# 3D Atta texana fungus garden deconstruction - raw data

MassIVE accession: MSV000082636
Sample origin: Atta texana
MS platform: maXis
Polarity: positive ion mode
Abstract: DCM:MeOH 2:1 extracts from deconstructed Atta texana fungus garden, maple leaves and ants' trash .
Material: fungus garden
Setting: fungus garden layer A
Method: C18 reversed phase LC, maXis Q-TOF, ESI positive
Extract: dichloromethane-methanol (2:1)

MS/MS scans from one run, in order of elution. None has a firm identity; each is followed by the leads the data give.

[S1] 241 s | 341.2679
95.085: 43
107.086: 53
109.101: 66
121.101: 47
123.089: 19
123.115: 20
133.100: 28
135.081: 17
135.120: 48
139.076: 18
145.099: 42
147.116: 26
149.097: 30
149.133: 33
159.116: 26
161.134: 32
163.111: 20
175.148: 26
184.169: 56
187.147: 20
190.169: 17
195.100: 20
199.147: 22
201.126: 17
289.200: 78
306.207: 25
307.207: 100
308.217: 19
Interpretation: Ion formula probably C20H37O4+. Some main peaks are unassigned, so the spectrum may be mixed.

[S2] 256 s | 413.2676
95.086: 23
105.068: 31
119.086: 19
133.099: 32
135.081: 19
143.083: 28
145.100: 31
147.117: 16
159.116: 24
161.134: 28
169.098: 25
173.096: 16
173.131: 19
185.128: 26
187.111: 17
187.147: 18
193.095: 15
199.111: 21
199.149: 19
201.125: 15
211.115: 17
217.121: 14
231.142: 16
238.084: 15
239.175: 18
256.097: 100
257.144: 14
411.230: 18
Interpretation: Ion formula probably C26H37O4+.

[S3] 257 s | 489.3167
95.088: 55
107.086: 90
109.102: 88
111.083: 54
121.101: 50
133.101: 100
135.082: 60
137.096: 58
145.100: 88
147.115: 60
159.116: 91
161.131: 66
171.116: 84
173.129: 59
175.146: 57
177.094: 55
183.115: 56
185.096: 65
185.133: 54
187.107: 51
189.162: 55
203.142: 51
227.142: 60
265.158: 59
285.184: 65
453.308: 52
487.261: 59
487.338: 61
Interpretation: Ion formula probably C27H46NaO6+. This scan alone may not settle the call. Confidence 0.71.
Assigned peaks: m/z 107.086 C8H11+; m/z 137.096 C9H13O+; m/z 159.116 C12H15+; m/z 171.116 C13H15+; m/z 185.096 C13H13O+; m/z 185.133 C14H17+; m/z 203.142 C14H19O+; m/z 227.142 C16H19O+; m/z 265.158 C19H21O+; m/z 285.184 C17H26NaO2+

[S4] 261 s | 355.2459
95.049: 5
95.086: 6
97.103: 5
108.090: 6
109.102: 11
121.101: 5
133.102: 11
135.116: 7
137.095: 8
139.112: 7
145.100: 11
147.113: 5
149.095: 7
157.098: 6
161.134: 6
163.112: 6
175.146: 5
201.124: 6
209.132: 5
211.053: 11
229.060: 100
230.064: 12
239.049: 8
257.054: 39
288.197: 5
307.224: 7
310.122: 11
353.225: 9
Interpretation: Ion formula probably C18H36NaO5+. This ion alone may not settle the call. Some main peaks are unassigned, so the spectrum may be mixed.

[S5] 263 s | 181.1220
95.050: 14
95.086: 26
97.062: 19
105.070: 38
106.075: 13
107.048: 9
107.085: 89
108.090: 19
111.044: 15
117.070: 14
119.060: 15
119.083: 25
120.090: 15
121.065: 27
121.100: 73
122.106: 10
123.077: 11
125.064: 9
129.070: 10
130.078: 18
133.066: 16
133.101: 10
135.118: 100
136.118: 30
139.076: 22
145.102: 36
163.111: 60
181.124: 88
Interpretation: Likely Dihydroactinidiolide, CC1(C)CCCC2(C)OC(=O)C=C12 (C11H16O2, [M+H]+). Confidence 0.72.
Assigned peaks: m/z 95.086 C7H11+ (loss of C4H6O2); m/z 105.070 C8H9+ (loss of C3H8O2); m/z 107.085 C8H11+ (loss of C3H6O2); m/z 111.044 C6H7O2+ (loss of C5H10); m/z 117.070 C9H9+ (loss of C2H8O2); m/z 121.065 C8H9O+ (loss of C3H8O); m/z 129.070 C10H9+ (loss of CH8O2); m/z 130.078 C10H10+•; m/z 135.118 C10H15+ (loss of CH2O2); m/z 139.076 C8H11O2+ (loss of C3H6); m/z 163.111 C11H15O+ (loss of H2O); m/z 181.124 C11H17O2+ precursor
Ranked candidates for C11H16O2 [M+H]+: Dihydroactinidiolide, CC1(C)CCCC2(C)OC(=O)C=C12 (0.72); 3,6,6-trimethyl-4,5,7,7a-tetrahydro-1-benzofuran-2-one, CC1=C2CCC(C)(C)CC2OC1=O (0.06); 3,4-dimethyl-1-oxaspiro[4.5]dec-3-en-2-one, CC1=C(C)C2(CCCCC2)OC1=O (0.05); other (0.17)

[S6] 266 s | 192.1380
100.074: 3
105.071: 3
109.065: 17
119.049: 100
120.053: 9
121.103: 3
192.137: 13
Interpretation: The ion is C12H18NO+. Likely class: Benzene and substituted derivatives. This scan alone may not settle the call. Confidence 0.98.
Assigned peaks: m/z 109.065 C7H9O+ (loss of C5H9N); m/z 119.049 C8H7O+ (loss of C4H11N); m/z 192.137 C12H18NO+ precursor

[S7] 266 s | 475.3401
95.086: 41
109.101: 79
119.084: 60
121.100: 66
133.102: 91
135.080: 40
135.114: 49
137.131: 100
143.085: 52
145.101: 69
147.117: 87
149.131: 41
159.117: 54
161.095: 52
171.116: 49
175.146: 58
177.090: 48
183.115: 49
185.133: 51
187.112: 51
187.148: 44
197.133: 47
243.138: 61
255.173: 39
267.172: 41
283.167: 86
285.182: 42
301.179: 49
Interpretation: Ion formula probably C29H47O5+.

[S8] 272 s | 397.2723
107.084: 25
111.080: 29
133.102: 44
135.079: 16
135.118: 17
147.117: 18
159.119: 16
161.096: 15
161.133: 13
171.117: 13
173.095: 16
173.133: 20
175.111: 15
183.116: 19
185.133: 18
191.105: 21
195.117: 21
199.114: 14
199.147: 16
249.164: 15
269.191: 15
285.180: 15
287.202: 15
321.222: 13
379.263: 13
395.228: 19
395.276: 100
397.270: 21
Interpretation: Ion formula probably C26H37O3+. Confidence 0.58.
Assigned peaks: m/z 111.080 C7H11O+; m/z 147.117 C11H15+; m/z 161.096 C11H13O+; m/z 161.133 C12H17+; m/z 171.117 C13H15+; m/z 173.095 C12H13O+; m/z 173.133 C13H17+; m/z 175.111 C12H15O+; m/z 183.116 C14H15+; m/z 185.133 C14H17+; m/z 195.117 C15H15+; m/z 199.147 C15H19+ (loss of C11H18O3); m/z 249.164 C19H21+ (loss of C7H16O3); m/z 269.191 C19H25O+ (loss of C7H12O2); m/z 287.202 C19H27O2+ (loss of C7H10O); m/z 321.222 C23H29O+ (loss of C3H8O2); m/z 379.263 C26H35O2+ (loss of H2O); m/z 397.270 C26H37O3+ precursor
